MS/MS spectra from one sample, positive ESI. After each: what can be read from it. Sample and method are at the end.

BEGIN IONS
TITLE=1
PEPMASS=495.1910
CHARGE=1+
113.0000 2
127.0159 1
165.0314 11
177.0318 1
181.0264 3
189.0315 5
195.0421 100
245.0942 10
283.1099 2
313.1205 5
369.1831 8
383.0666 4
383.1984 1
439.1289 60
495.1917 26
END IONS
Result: Losses from the precursor: C4H8 to 439.1289. Ranked ion formulas (unconfirmed): C21H37O9P2+, score 0.87. If right, neutral C21H36O9P2, [M+H]+. Assuming C21H37O9P2+: peaks explained: 439.1289 C17H29O9P2+, 369.1831 C19H30O5P+, 313.1205 C15H22O5P+, 245.0942 C11H18O4P+, 195.0421 C6H12O5P+, 189.0315 C7H10O4P+, 165.0314 C5H10O4P+. RT = 4.7 min

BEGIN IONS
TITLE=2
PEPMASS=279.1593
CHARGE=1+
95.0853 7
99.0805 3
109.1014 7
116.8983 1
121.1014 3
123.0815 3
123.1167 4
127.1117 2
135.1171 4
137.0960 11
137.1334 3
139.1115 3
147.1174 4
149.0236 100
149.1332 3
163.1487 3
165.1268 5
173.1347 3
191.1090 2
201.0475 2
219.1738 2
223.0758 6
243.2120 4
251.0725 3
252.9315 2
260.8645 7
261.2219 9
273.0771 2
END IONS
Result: Ion C16H23O4+, likely [M+H]+ of C16H22O4; structure open. Likely class: Benzene and substituted derivatives. (p = 0.92). RT = 4.8 min.
Fragment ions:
95.0853: C7H11+
109.1014: C8H13+
123.1167: C9H15+
135.1171: C10H15+
137.0960: C9H13O+
147.1174: C11H15+
149.0236: C8H5O3+
165.1268: C11H17O+
Candidates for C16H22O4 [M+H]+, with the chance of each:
Dibutyl phthalate, CCCCOC(=O)c1ccccc1C(=O)OCCCC, p=30%
Diisobutyl phthalate, CC(C)COC(=O)c1ccccc1C(=O)OCC(C)C, p=7%
MEHP, CCCCC(CC)COC(=O)c1ccccc1C(=O)O, p=5%
something else, p=58%

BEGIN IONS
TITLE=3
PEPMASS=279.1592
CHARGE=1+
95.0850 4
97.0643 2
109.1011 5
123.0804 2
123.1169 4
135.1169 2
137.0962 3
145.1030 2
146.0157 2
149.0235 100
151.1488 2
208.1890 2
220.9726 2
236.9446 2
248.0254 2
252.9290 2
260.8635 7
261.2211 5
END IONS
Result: Tentatively Dibutyl phthalate, CCCCOC(=O)c1ccccc1C(=O)OCCCC or a related isomer (C16H22O4, [M+H]+). (p = 0.50). RT = 4.9 min.
Fragment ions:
95.0850: C7H11+
109.1011: C8H13+
149.0235: C8H5O3+
Candidates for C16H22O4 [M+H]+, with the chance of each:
Dibutyl phthalate, CCCCOC(=O)c1ccccc1C(=O)OCCCC, p=50%
Diisobutyl phthalate, CC(C)COC(=O)c1ccccc1C(=O)OCC(C)C, p=7%
MEHP, CCCCC(CC)COC(=O)c1ccccc1C(=O)O, p=5%
something else, p=38%

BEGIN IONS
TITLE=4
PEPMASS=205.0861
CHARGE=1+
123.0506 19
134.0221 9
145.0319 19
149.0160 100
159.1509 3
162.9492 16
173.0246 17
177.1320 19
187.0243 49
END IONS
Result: Ion formula probably C12H13O3+. A better scan would help confirm this. Much of the strong signal is not assigned to this ion. RT = 5.0 min

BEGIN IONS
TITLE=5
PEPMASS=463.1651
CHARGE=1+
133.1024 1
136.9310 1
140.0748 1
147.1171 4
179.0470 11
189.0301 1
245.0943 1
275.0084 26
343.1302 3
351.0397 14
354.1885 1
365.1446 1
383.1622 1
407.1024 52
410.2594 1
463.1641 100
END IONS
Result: Losses from the precursor: C4H8 to 407.1024. Small ions: 147.1171 C11H15+. RT = 5.0 min

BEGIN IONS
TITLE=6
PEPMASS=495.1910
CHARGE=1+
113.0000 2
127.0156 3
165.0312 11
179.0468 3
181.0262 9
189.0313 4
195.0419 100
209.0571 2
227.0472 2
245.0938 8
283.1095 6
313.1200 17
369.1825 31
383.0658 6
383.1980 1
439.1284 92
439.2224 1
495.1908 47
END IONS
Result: Losses from the precursor: C4H8 to 439.1284. Ranked ion formulas (unconfirmed): C21H37O9P2+, score 0.86. If right, neutral C21H36O9P2, [M+H]+. Assuming C21H37O9P2+: peaks explained: 439.1284 C17H29O9P2+, 383.0658 C13H21O9P2+, 369.1825 C19H30O5P+, 313.1200 C15H22O5P+, 283.1095 C14H20O4P+, 245.0938 C11H18O4P+, 195.0419 C6H12O5P+, 189.0313 C7H10O4P+, 181.0262 C5H10O5P+, 165.0312 C5H10O4P+. RT = 5.1 min

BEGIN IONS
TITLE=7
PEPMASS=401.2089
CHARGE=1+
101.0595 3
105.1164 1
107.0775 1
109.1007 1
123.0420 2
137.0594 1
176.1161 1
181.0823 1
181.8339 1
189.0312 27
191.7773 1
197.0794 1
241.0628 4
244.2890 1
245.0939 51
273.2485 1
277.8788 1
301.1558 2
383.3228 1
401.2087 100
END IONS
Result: Small ions: 101.0595 C5H9O2+. Ranked ion formulas (unconfirmed): C25H30NaO3+, score 0.18. RT = 5.1 min

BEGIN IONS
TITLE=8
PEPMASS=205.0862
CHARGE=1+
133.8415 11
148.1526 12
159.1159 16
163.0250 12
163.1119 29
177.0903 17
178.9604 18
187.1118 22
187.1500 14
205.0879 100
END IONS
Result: Ion formula probably C12H13O3+. A better scan would help confirm this. RT = 5.2 min

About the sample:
Instrument: LTQ Velos ETD
Study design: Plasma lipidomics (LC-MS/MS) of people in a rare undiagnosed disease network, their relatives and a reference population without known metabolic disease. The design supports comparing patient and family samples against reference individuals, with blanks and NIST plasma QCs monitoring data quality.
Run type: pooled QC
Method: LC-MS/MS lipidomics positive mode
Title: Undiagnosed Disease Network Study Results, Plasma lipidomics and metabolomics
